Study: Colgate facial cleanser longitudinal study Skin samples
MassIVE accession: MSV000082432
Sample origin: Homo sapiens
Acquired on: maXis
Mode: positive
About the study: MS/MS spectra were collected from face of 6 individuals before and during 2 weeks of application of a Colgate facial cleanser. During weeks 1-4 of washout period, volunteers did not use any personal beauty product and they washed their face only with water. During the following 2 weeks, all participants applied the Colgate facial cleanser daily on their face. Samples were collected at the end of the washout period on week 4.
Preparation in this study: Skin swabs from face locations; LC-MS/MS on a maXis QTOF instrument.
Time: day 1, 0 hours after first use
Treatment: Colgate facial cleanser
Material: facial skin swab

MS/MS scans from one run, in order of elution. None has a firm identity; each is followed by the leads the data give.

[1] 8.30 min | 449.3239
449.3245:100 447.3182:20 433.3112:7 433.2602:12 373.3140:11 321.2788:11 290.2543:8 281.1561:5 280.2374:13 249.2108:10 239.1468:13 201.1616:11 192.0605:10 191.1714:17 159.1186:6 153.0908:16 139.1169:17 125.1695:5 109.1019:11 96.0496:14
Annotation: Tentative composition C25H46NaO5+. This ion alone may not settle the call.

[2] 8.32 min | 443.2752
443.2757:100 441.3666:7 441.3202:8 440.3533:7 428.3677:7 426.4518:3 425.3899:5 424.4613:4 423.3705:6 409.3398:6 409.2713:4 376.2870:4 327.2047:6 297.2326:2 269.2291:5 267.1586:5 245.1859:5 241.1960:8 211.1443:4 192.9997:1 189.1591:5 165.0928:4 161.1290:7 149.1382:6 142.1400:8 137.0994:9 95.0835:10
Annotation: Tentative composition C25H40NaO5+. This ion alone may not settle the call.

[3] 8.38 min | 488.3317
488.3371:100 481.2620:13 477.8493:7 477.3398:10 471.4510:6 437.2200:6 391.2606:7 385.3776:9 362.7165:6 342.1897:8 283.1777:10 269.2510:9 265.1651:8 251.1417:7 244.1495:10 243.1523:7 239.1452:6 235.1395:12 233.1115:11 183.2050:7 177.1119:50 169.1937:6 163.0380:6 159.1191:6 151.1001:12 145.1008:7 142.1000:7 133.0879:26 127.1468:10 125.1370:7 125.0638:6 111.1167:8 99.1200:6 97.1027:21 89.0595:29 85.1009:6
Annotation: Low-mass fragments fit 169.1937 C12H25+, 145.1008 C11H13+, 127.1468 C9H19+, 111.1167 C8H15+, 89.0595 C4H9O2+, 85.1009 C6H13+. No confident formula. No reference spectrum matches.

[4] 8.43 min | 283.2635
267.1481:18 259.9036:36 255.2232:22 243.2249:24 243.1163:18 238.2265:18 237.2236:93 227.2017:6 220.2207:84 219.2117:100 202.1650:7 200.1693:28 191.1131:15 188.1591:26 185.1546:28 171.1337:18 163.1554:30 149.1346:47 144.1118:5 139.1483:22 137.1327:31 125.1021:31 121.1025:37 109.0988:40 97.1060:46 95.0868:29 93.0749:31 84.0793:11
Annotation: Low-mass fragments fit 139.1483 C10H19+, 137.1327 C10H17+. No confident formula. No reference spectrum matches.

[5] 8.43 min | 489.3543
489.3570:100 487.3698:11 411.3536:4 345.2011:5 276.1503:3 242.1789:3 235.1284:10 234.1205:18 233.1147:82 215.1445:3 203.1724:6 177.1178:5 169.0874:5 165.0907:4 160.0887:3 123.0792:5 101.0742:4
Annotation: C28H50NaO5+; most likely C28H50O5 as [M+Na]+. No structure assigned. (p = 0.81).
Fragment ions: 489.3570 C28H50NaO5+ precursor | 345.2011 C19H30NaO4+ | 235.1284 C12H20NaO3+ | 233.1147 C12H18NaO3+ | 215.1445 C15H19O+ | 165.0907 C10H13O2+ | 123.0792 C8H11O+

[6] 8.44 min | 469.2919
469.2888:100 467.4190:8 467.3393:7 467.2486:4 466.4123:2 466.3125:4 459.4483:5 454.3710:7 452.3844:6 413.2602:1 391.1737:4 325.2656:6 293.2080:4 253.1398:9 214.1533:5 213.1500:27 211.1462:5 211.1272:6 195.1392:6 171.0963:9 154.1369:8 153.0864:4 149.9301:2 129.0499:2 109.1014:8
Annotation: Tentative composition C27H42NaO5+. This ion alone may not settle the call.

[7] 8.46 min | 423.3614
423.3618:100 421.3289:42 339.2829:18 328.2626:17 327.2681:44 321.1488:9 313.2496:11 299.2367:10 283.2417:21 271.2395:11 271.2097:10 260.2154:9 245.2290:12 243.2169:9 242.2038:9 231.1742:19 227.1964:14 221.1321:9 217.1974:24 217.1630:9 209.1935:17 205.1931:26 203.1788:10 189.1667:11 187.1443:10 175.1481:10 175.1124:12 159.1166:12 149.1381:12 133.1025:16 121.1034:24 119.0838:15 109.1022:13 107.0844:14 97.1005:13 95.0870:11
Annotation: Tentative composition C30H47O+.

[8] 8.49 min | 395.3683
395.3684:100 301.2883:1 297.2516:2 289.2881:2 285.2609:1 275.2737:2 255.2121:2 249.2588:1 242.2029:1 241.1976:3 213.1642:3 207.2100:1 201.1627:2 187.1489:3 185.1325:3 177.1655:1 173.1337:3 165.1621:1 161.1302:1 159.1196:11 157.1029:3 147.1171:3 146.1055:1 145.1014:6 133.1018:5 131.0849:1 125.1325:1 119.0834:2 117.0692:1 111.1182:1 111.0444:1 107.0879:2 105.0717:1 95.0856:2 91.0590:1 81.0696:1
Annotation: Tentative composition C29H47+. This scan alone may not settle the call. (p = 0.82).
Fragment ions: 395.3684 C29H47+ precursor | 301.2883 C22H37+ (loss of C7H10) | 289.2881 C21H37+ | 275.2737 C20H35+ | 255.2121 C19H27+ | 249.2588 C18H33+ | 213.1642 C16H21+ | 207.2100 C15H27+ | 201.1627 C15H21+ | 187.1489 C14H19+ | 185.1325 C14H17+ | 147.1171 C11H15+ | 145.1014 C11H13+ | 133.1018 C10H13+ | 131.0849 C10H11+ | 125.1325 C9H17+ | 117.0692 C9H9+ | 95.0856 C7H11+ | 81.0696 C6H9+

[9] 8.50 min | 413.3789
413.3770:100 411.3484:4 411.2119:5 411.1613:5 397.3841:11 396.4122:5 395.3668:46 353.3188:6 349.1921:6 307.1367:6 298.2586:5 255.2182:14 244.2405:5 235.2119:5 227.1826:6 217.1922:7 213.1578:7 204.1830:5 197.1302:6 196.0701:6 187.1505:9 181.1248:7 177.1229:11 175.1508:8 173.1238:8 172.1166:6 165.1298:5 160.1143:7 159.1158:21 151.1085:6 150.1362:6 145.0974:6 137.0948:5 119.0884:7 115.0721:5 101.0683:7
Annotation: Tentative composition C29H49O+.

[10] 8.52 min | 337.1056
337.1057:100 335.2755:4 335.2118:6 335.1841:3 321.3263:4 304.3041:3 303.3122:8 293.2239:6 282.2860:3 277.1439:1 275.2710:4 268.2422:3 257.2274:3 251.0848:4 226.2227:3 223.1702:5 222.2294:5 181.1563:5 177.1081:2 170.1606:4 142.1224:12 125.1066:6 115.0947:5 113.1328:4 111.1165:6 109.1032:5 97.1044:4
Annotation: Tentative composition C18H18NaO5+. This scan alone may not settle the call.

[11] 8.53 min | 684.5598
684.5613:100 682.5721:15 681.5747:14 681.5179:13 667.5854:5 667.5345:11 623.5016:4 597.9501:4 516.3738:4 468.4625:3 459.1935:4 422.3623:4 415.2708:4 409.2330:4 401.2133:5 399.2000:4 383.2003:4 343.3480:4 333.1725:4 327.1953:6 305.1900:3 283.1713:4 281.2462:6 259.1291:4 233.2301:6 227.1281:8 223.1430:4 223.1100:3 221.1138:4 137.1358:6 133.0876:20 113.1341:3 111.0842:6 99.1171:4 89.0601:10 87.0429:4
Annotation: Tentative composition C36H78NO10+.

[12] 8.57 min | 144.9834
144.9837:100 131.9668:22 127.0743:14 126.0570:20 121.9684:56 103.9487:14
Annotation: Tentative composition C5H2N2NaS+.

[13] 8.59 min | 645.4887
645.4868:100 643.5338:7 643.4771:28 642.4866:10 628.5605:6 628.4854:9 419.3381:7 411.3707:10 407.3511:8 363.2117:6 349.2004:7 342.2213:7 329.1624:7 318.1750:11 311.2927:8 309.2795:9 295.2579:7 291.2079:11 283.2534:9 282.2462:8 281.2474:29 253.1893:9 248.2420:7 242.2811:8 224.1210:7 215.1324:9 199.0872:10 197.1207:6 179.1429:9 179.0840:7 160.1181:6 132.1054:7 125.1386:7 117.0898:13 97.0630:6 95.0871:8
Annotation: Tentative composition C34H70NaO9+. This ion alone may not settle the call.

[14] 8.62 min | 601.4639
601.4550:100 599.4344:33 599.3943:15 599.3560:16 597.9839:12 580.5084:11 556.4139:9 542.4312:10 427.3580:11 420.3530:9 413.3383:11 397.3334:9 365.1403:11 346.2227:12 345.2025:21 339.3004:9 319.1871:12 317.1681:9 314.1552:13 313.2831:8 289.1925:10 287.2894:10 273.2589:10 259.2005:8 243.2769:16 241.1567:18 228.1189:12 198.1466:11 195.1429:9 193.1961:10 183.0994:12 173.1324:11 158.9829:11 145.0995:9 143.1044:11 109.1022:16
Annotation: Low-mass fragments fit 173.1324 C13H17+, 109.1022 C8H13+. No confident formula. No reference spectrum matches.

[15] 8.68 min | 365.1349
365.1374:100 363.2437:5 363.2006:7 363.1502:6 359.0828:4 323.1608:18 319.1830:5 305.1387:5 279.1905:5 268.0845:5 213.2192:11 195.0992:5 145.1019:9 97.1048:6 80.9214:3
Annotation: Tentative composition C20H22NaO5+. This ion alone may not settle the call.
